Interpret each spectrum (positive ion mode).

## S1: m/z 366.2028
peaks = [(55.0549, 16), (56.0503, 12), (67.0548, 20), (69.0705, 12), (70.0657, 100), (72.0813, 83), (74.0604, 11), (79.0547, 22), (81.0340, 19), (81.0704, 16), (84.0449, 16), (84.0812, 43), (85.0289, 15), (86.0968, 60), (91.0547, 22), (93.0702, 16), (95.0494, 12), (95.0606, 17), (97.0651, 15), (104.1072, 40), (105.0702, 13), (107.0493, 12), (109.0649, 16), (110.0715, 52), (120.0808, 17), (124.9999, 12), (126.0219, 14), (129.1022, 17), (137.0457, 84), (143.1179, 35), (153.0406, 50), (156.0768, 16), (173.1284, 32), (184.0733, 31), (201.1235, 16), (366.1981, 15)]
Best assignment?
By mass alone: 156.0768 C6H10N3O2+, 120.0808 C8H10N+, 110.0715 C5H8N3+, 109.0649 C7H9O+, 107.0493 C7H7O+, 105.0702 C8H9+, 104.1072 C5H14NO+, 97.0651 C6H9O+, 95.0606 C5H7N2+, 95.0494 C6H7O+, 93.0702 C7H9+, 91.0547 C7H7+, 86.0968 C5H12N+, 85.0289 C4H5O2+, 84.0812 C5H10N+, 84.0449 C4H6NO+, 81.0704 C6H9+, 81.0340 C5H5O+, 79.0547 C6H7+, 74.0604 C3H8NO+, 72.0813 C4H10N+, 70.0657 C4H8N+, 69.0705 C5H9+, 67.0548 C5H7+, 56.0503 C3H6N+, 55.0549 C4H7+. Often a marker: 120.0808 (phenylalanine immonium), 110.0715 (histidine immonium), 104.1072 (choline); isomers are possible. Formula: undetermined. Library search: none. Retention 2.2 min.

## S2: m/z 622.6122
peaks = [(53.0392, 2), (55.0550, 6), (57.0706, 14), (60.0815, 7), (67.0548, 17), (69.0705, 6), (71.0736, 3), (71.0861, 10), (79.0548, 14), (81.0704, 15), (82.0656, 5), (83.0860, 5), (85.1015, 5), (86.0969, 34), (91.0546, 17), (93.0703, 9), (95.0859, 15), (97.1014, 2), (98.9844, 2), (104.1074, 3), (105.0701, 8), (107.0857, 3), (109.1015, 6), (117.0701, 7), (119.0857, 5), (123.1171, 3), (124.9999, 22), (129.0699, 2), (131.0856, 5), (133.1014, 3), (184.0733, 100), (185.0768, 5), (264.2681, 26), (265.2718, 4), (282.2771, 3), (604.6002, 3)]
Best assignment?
By mass alone: 131.0856 C10H11+, 117.0701 C9H9+, 109.1015 C8H13+, 105.0701 C8H9+, 95.0859 C7H11+, 93.0703 C7H9+, 91.0546 C7H7+, 86.0969 C5H12N+, 83.0860 C6H11+, 81.0704 C6H9+, 79.0548 C6H7+, 71.0861 C5H11+, 69.0705 C5H9+, 67.0548 C5H7+, 60.0815 C3H10N+, 57.0706 C4H9+, 55.0550 C4H7+. Often a marker: 91.0546 (benzyl or tropylium); isomers are possible. Formula: undetermined. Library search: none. Retention 5.5 min.

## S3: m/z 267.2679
peaks = [(55.0186, 8, "C3H3O+"), (55.0550, 40, "C4H7+"), (57.0343, 7, "C3H5O+"), (57.0706, 86, "C4H9+"), (67.0549, 70, "C5H7+"), (69.0705, 44, "C5H9+"), (69.9321, 8), (71.0498, 11, "C4H7O+"), (71.0861, 48, "C5H11+"), (79.0548, 26, "C6H7+"), (81.0704, 81, "C6H9+"), (83.0497, 6, "C5H7O+"), (83.0860, 41, "C6H11+"), (85.0652, 9, "C5H9O+"), (85.1016, 23, "C6H13+"), (91.0546, 8), (93.0702, 24, "C7H9+"), (95.0859, 100, "C7H11+"), (96.0893, 7), (97.0650, 12, "C6H9O+"), (97.1016, 31, "C7H13+"), (105.0700, 9), (107.0859, 16, "C8H11+"), (109.0651, 6), (109.1014, 40, "C8H13+"), (111.1169, 12, "C8H15+"), (119.0856, 8), (121.1015, 16, "C9H13+"), (123.1169, 16, "C9H15+"), (133.1011, 10), (135.1169, 12, "C10H15+"), (136.0618, 6), (137.1324, 7, "C10H17+"), (149.1326, 7), (249.1848, 6), (251.2007, 13)]
Annotation?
Composition C18H35O+; not identified further. Class: Fatty Acyls. This scan alone may not settle the call. Confidence 0.97. Retention 0.1 min.

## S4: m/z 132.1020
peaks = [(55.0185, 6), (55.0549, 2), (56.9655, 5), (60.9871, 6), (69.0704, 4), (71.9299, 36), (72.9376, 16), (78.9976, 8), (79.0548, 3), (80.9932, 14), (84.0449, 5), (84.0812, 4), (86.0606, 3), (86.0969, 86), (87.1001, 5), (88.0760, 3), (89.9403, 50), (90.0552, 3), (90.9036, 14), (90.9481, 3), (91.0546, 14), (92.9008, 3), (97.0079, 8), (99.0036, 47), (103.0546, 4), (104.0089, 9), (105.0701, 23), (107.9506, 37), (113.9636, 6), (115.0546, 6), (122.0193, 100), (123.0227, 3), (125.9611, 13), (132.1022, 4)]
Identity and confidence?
Ion C6H14NO2+, likely [M+H]+ of C6H13NO2; structure open. Much of the strong signal is not assigned to this ion. Retention 7.5 min.

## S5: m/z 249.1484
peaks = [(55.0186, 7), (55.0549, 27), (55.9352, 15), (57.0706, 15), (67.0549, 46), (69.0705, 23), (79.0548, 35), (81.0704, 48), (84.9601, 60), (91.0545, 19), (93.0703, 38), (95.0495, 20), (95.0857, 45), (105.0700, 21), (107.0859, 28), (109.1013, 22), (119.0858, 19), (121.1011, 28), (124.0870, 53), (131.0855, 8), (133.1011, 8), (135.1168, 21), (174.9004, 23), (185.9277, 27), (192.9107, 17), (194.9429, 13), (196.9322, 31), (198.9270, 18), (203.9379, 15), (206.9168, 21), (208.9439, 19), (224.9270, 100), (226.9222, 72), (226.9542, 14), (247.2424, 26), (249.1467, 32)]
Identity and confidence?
Tentative composition C15H21O3+. The call may need more than this one scan. Retention 7.5 min.

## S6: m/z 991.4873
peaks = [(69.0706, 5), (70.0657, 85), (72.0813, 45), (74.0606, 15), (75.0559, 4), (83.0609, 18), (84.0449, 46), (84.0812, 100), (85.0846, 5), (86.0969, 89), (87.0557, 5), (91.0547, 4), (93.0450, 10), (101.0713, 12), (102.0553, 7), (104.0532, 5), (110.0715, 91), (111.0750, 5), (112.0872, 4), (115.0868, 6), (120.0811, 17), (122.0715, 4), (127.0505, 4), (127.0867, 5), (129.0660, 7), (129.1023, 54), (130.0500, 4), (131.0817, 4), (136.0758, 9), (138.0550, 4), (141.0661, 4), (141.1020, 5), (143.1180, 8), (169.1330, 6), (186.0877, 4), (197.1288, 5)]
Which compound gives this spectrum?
By mass alone: 143.1180 C7H15N2O+, 129.0660 C5H9N2O2+, 120.0811 C8H10N+, 115.0868 C5H11N2O+, 110.0715 C5H8N3+, 102.0553 C4H8NO2+, 101.0713 C4H9N2O+, 93.0450 C5H5N2+, 86.0969 C5H12N+, 84.0812 C5H10N+, 84.0449 C4H6NO+, 83.0609 C4H7N2+, 74.0606 C3H8NO+, 72.0813 C4H10N+, 70.0657 C4H8N+. Often a marker: 120.0811 (phenylalanine immonium), 110.0715 (histidine immonium), 84.0812 (lysine or pipecolate immonium); isomers are possible. Formula: undetermined. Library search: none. Retention 6.1 min.

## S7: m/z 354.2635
peaks = [(55.0186, 13, "C3H3O+"), (55.0550, 32, "C4H7+"), (67.0549, 37, "C5H7+"), (69.0705, 24, "C5H9+"), (71.0861, 16, "C5H11+"), (79.0548, 40, "C6H7+"), (81.0341, 11, "C5H5O+"), (81.0704, 41, "C6H9+"), (83.0496, 19, "C5H7O+"), (85.0288, 12, "C4H5O2+"), (91.0546, 35, "C7H7+"), (93.0703, 38, "C7H9+"), (95.0495, 14, "C6H7O+"), (95.0859, 22, "C7H11+"), (101.0600, 20, "C5H9O2+"), (105.0702, 27, "C8H9+"), (107.0495, 16, "C7H7O+"), (107.0858, 20, "C8H11+"), (109.0650, 16, "C7H9O+"), (111.0443, 24, "C6H7O2+"), (117.0701, 18, "C9H9+"), (119.0857, 18, "C9H11+"), (121.0650, 11, "C8H9O+"), (121.1013, 11, "C9H13+"), (129.0700, 14, "C10H9+"), (131.0856, 15, "C10H11+"), (133.1012, 11, "C10H13+"), (137.0460, 13), (157.1013, 11, "C12H13+"), (276.2318, 28, "C18H30NO+"), (277.2141, 21), (294.2422, 100), (295.2488, 15), (317.2101, 14), (336.2538, 14, "C20H34NO3+"), (354.2637, 84, "C20H36NO4+ (precursor)")]
What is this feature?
Composition C20H36NO4+; not identified further. Confidence 1.00. Retention 2.5 min.

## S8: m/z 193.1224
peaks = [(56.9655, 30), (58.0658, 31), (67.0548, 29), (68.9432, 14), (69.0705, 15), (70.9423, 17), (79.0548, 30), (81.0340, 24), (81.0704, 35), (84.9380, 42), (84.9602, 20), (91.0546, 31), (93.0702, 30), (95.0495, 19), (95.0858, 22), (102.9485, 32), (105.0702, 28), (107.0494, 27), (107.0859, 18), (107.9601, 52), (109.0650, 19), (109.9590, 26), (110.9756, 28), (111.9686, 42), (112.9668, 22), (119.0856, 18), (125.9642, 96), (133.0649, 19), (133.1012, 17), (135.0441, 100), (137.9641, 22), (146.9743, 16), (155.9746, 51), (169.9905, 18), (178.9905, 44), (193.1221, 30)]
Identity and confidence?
Tentative composition C12H17O2+. Much of the strong signal is not assigned to this ion. Retention 6.0 min.

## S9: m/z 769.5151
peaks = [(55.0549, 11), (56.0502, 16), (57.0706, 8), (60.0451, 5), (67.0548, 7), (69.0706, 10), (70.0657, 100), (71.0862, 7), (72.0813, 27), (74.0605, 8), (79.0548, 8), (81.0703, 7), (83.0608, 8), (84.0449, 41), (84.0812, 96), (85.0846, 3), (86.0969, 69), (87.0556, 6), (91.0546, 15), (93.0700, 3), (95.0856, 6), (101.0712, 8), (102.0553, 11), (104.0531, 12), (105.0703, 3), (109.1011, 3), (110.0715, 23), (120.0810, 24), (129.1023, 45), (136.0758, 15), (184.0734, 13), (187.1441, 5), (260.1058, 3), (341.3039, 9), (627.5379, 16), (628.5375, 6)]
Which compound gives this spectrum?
By mass alone: 120.0810 C8H10N+, 110.0715 C5H8N3+, 102.0553 C4H8NO2+, 101.0712 C4H9N2O+, 95.0856 C7H11+, 91.0546 C7H7+, 87.0556 C3H7N2O+, 86.0969 C5H12N+, 84.0812 C5H10N+, 84.0449 C4H6NO+, 83.0608 C4H7N2+, 81.0703 C6H9+, 79.0548 C6H7+, 74.0605 C3H8NO+, 72.0813 C4H10N+, 71.0862 C5H11+, 70.0657 C4H8N+, 69.0706 C5H9+, 67.0548 C5H7+, 60.0451 C2H6NO+, 57.0706 C4H9+, 56.0502 C3H6N+, 55.0549 C4H7+. Often a marker: 120.0810 (phenylalanine immonium), 110.0715 (histidine immonium), 84.0812 (lysine or pipecolate immonium); isomers are possible. Formula: undetermined. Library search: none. Retention 6.1 min.

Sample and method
Species: Mus musculus
Instrument: Q Exactive
Study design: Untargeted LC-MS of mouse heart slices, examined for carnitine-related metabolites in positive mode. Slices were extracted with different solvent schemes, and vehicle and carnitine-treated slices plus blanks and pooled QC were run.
Run details: method: C8 column, positive mode, Q Exactive; extract: dichloromethane-methanol (3:1); material: heart slices
Dataset: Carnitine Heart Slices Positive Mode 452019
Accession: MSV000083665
